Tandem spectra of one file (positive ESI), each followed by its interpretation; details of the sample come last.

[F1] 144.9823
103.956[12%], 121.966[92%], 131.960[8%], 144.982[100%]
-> Probably not a sample metabolite as such: iron adduct ion, FeC3H7NO2+. It comes off at 7.1 min.

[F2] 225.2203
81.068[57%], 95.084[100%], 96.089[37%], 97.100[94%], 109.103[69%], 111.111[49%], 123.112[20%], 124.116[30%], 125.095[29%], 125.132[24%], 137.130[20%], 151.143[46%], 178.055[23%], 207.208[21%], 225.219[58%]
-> Ion formula C15H29O+; adduct and structure open. This scan alone may not settle the call. Much of the strong signal is not assigned to this ion. It comes off at 7.3 min.

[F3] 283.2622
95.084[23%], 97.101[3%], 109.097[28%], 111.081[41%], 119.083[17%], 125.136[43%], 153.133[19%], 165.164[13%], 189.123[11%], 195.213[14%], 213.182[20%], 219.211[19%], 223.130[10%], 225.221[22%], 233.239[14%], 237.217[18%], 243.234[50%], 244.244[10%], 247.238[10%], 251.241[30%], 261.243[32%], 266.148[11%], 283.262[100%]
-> Likely formula C18H34O2 ([M+H]+, ion C18H35O2+). It comes off at 7.1 min.

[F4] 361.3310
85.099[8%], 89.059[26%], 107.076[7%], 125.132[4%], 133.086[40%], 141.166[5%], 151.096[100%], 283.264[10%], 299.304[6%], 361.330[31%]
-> Tentatively 2-[2-(2-pentadecoxyethoxy)ethoxy]ethanol, CCCCCCCCCCCCCCCOCCOCCOCCO or a related isomer (C21H44O4, [M+H]+). It comes off at 7.2 min.
Fragment ions: 125.132 = C9H17+; 151.096 = C6H15O4+; 283.264 = C18H35O2+ (C3H10O2 lost); 361.330 = C21H45O4+ (precursor)
Chance of each structure for C21H44O4 [M+H]+: 2-[2-(2-pentadecoxyethoxy)ethoxy]ethanol, CCCCCCCCCCCCCCCOCCOCCOCCO (0.64); something else (0.36)

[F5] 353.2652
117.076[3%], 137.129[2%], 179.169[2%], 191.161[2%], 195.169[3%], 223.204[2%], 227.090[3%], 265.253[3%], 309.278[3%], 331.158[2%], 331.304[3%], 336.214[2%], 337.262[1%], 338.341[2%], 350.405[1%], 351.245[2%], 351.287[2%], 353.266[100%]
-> Ion formula C19H38NaO4+; adduct and structure open. Another ion of the same compound would help confirm this. It comes off at 7.1 min.

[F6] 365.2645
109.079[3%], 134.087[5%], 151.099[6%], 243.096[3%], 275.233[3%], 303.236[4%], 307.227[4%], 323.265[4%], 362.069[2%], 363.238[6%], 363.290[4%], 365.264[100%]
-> Best ion formula, uncertain: C20H38NaO4+. This scan alone may not settle the call. It comes off at 7.1 min.

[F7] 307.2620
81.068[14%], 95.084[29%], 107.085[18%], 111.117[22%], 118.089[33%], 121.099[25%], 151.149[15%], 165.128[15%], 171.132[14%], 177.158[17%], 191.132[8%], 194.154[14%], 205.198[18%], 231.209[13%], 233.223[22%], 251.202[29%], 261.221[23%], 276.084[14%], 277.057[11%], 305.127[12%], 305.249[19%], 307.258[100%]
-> Neutral losses: C2H6O to 261.221. Fragments with one fitting formula: 165.128 C11H17O+, 151.149 C11H19+, 111.117 C8H15+. Formula: undetermined. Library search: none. It comes off at 7.1 min.

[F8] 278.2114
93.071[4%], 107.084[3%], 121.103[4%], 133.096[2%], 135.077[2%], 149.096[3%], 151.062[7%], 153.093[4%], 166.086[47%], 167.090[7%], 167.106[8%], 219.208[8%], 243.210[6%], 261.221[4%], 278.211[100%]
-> Tentatively 2-Ethylhexyl 4-(dimethylamino)benzoate, CCCCC(CC)COC(=O)c1ccc(N(C)C)cc1 (C17H27NO2, [M+H]+). It comes off at 7.2 min.
Fragment ions: 107.084 = C8H11+ (C9H17NO2 lost); 149.096 = C10H13O+ (C7H15NO lost); 166.086 = C9H12NO2+ (C8H16 lost); 167.106 = C10H15O2+ (C7H13N lost); 278.211 = C17H28NO2+ (precursor)
Chance of each structure for C17H27NO2 [M+H]+: 2-Ethylhexyl 4-(dimethylamino)benzoate, CCCCC(CC)COC(=O)c1ccc(N(C)C)cc1 (0.57); Terbucarb, CNC(=O)Oc1c(C(C)(C)C)cc(C)cc1C(C)(C)C (0.20); something else (0.23)

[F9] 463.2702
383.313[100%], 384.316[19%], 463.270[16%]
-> Likely 2-[2-(2-pentadecoxyethoxy)ethoxy]ethyl hydrogen sulfate, CCCCCCCCCCCCCCCOCCOCCOCCOS(=O)(=O)O or a close isomer (C21H44O7S, [M+Na]+). It comes off at 7.2 min.
Fragment ions: 383.313 = C21H44NaO4+ (SO3 lost); 463.270 = C21H44NaO7S+ (precursor)
Chance of each structure for C21H44O7S [M+Na]+: 2-[2-(2-pentadecoxyethoxy)ethoxy]ethyl hydrogen sulfate, CCCCCCCCCCCCCCCOCCOCCOCCOS(=O)(=O)O (0.71); something else (0.29)

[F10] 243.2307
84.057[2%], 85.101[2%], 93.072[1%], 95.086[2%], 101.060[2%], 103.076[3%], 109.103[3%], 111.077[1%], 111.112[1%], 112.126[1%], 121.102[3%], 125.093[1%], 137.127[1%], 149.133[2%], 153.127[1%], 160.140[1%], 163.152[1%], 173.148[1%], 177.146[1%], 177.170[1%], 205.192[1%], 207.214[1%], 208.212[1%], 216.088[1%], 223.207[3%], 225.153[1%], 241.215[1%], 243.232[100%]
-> Best ion formula, uncertain: C15H31O2+. Possibly formed in the source. It comes off at 7.3 min.

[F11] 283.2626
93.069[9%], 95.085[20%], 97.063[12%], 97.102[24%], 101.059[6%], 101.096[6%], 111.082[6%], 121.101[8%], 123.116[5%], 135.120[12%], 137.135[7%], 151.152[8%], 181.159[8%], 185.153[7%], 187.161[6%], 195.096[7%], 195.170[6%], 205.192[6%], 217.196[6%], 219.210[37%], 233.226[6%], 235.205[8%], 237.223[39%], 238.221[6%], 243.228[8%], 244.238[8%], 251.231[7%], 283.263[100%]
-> Ion formula C18H35O2+; adduct and structure open. Possibly formed in the source. It comes off at 7.2 min.
Fragment ions: 93.069 = C7H9+ (C11H26O2 lost); 95.085 = C7H11+ (C11H24O2 lost); 97.102 = C7H13+ (C11H22O2 lost); 101.059 = C5H9O2+ (C13H26 lost); 101.096 = C6H13O+ (C12H22O lost); 121.101 = C9H13+ (C9H22O2 lost); 123.116 = C9H15+ (C9H20O2 lost); 181.159 = C12H21O+ (C6H14O lost); 185.153 = C11H21O2+ (C7H14 lost); 217.196 = C16H25+ (C2H10O2 lost); 219.210 = C16H27+ (C2H8O2 lost); 233.226 = C17H29+ (CH6O2 lost); 235.205 = C16H27O+ (C2H8O lost); 283.263 = C18H35O2+ (precursor)

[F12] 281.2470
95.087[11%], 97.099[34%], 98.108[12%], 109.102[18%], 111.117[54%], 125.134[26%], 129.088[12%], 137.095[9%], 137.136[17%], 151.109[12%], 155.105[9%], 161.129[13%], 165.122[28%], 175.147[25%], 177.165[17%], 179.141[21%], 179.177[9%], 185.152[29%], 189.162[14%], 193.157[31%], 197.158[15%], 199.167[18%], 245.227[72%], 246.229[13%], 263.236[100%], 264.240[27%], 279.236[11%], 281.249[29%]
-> Ion formula C18H33O2+; adduct and structure open. This scan alone may not settle the call. It comes off at 7.3 min.

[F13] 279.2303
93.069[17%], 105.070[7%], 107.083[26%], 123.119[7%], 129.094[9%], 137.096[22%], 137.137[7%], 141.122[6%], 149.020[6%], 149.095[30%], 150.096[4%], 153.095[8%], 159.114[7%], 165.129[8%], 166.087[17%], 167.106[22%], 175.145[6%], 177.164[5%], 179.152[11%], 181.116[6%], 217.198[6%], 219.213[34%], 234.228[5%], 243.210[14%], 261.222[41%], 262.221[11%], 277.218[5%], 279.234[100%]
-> Neutral losses: 2 H2O to 243.210. Fragments with one fitting formula: 105.070 C8H9+. Formula: undetermined. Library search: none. It comes off at 7.3 min.

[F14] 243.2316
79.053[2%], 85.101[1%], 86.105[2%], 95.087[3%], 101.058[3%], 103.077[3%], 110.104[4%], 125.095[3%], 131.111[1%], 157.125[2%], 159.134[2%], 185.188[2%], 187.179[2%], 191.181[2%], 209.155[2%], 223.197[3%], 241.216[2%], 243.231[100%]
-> Likely formula C15H30O2 ([M+H]+, ion C15H31O2+). It comes off at 7.2 min.

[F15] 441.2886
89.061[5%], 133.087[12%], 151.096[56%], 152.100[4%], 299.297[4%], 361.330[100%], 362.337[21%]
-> Tentatively 2-[2-(2-pentadecoxyethoxy)ethoxy]ethyl hydrogen sulfate, CCCCCCCCCCCCCCCOCCOCCOCCOS(=O)(=O)O or a related isomer (C21H44O7S, [M+H]+). Class: Organic sulfuric acids and derivatives. It comes off at 7.2 min.
Fragment ions: 133.087 = C6H13O3+; 151.096 = C6H15O4+; 361.330 = C21H45O4+ (SO3 lost)
Chance of each structure for C21H44O7S [M+H]+: 2-[2-(2-pentadecoxyethoxy)ethoxy]ethyl hydrogen sulfate, CCCCCCCCCCCCCCCOCCOCCOCCOS(=O)(=O)O (0.63); something else (0.37)

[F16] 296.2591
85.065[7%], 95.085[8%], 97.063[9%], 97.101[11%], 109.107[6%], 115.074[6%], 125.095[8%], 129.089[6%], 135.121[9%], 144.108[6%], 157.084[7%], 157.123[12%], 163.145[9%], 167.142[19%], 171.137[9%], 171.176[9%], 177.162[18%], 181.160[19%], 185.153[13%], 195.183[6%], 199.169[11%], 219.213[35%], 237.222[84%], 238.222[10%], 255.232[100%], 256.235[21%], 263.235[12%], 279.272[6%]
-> Best ion formula, uncertain: C18H34NO2+. Another ion of the same compound would help confirm this. It comes off at 7.2 min.
Fragment ions: 85.065 = C5H9O+; 95.085 = C7H11+; 97.063 = C6H9O+ (C12H25NO lost); 97.101 = C7H13+ (C11H21NO2 lost); 115.074 = C6H11O2+ (C12H23N lost); 125.095 = C8H13O+ (C10H21NO lost); 157.123 = C9H17O2+ (C9H17N lost); 167.142 = C11H19O+ (C7H15NO lost); 171.137 = C10H19O2+ (C8H15N lost); 181.160 = C12H21O+ (C6H13NO lost); 185.153 = C11H21O2+ (C7H13N lost); 199.169 = C12H23O2+ (C6H11N lost); 237.222 = C16H29O+ (C2H5NO lost); 255.232 = C16H31O2+ (C2H3N lost)

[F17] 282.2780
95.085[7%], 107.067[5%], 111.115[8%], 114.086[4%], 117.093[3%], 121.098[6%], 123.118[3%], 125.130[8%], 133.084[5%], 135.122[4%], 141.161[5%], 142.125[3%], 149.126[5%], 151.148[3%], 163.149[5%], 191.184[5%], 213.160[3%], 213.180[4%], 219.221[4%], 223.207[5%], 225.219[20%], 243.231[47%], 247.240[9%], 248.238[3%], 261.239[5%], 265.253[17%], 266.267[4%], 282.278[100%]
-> Best ion formula, uncertain: C18H36NO+. It comes off at 7.3 min.

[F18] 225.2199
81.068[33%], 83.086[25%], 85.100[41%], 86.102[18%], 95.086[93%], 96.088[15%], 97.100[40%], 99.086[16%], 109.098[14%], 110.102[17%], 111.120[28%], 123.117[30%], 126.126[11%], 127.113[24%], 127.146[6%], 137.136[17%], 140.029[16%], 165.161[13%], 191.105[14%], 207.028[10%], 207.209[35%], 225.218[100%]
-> Neutral losses: H2O to 207.209. Fragments with one fitting formula: 123.117 C9H15+, 97.100 C7H13+, 95.086 C7H11+, 85.100 C6H13+, 83.086 C6H11+. Formula: undetermined. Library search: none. It comes off at 7.3 min.

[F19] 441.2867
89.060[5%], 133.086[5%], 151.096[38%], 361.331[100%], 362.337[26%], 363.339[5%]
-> Tentatively 2-[2-(2-pentadecoxyethoxy)ethoxy]ethyl hydrogen sulfate, CCCCCCCCCCCCCCCOCCOCCOCCOS(=O)(=O)O or a related isomer (C21H44O7S, [M+H]+). It comes off at 7.2 min.
Fragment ions: 89.060 = C4H9O2+; 133.086 = C6H13O3+; 151.096 = C6H15O4+; 361.331 = C21H45O4+ (SO3 lost)
Chance of each structure for C21H44O7S [M+H]+: 2-[2-(2-pentadecoxyethoxy)ethoxy]ethyl hydrogen sulfate, CCCCCCCCCCCCCCCOCCOCCOCCOS(=O)(=O)O (0.63); something else (0.37)

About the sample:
Organism: Homo sapiens
Instrument: maXis
Preparation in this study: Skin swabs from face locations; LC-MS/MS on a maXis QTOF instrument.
Time: day 14, 4 hours after use
Material: facial skin swab
Treatment: Colgate facial cleanser
Data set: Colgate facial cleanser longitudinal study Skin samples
